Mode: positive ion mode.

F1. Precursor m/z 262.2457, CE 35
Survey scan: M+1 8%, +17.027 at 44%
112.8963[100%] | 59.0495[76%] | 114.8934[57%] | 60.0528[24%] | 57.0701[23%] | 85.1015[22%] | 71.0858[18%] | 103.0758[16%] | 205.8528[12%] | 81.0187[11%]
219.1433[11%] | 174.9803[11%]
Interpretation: Ion formula C15H33O3+; adduct and structure open. What was isolated is the M+1 isotope of that ion. RT 13.0 min.

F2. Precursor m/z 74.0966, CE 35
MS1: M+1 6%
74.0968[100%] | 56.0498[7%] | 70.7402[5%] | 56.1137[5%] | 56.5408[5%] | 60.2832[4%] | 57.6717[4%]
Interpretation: Ion formula C4H12N+; adduct and structure open. This scan alone may not settle the call. RT 13.0 min.

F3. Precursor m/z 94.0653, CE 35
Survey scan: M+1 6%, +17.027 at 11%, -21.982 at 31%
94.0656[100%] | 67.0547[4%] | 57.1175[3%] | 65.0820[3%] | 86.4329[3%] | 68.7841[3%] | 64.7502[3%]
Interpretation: Ion formula C6H8N+; adduct and structure open. This scan alone may not settle the call. RT 13.0 min.

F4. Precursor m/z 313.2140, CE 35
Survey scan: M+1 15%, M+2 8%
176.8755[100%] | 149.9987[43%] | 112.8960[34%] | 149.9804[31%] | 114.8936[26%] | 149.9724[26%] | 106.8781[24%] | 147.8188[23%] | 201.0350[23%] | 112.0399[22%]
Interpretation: Ion formula C16H34KO3+; adduct and structure open. This ion alone may not settle the call. Much of the strong signal is not assigned to this ion. RT 13.0 min.

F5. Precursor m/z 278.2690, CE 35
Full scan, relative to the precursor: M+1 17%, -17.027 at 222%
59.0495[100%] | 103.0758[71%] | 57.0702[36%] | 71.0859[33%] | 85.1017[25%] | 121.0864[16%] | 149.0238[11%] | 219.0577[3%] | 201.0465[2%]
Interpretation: Tentatively 1-[2-(2-methoxyethoxy)ethoxy]decane, CCCCCCCCCCOCCOCCOC or a related isomer (C15H32O3, [M+NH4]+). Class: Organooxygen compounds. (p = 0.52). RT 13.0 min.
Peak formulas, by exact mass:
- 57.0702: C4H9+
- 59.0495: C3H7O+
- 71.0859: C5H11+
- 85.1017: C6H13+
- 103.0758: C5H11O2+
- 121.0864: C5H13O3+
Possible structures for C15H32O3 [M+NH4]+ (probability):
- 1-[2-(2-methoxyethoxy)ethoxy]decane, CCCCCCCCCCOCCOCCOC: 0.52
- 2-(1-decoxypropan-2-yloxy)ethanol, CCCCCCCCCCOCC(C)OCCO: 0.04
- something else: 0.44

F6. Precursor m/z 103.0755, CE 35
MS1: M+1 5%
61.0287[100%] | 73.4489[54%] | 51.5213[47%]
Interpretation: Ion formula C5H11O2+; adduct and structure open. This scan alone may not settle the call. Much of the strong signal is not assigned to this ion. RT 13.0 min.

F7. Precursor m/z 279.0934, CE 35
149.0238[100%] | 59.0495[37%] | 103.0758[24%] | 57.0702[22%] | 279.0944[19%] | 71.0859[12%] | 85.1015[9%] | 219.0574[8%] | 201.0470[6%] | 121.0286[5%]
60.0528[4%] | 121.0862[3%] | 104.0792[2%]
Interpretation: Tentative composition C18H16OP+. Much of the strong signal is not assigned to this ion. The spectrum may be mixed. RT 13.0 min.

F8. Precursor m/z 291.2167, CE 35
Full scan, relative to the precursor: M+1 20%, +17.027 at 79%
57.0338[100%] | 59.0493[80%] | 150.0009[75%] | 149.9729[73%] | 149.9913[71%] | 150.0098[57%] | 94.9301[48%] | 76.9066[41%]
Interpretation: Tentative composition C15H31O5+. This scan alone may not settle the call. Much of the strong signal is not assigned to this ion. RT 13.0 min.

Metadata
Species: Vibrio cholerae
MS platform: Thermo Fusion Orbitrap
This injection: material: bacterial cells; method: hilic pos; strain: N16961 background; genotype: wild type; sample source: Bacterial origin
Dataset: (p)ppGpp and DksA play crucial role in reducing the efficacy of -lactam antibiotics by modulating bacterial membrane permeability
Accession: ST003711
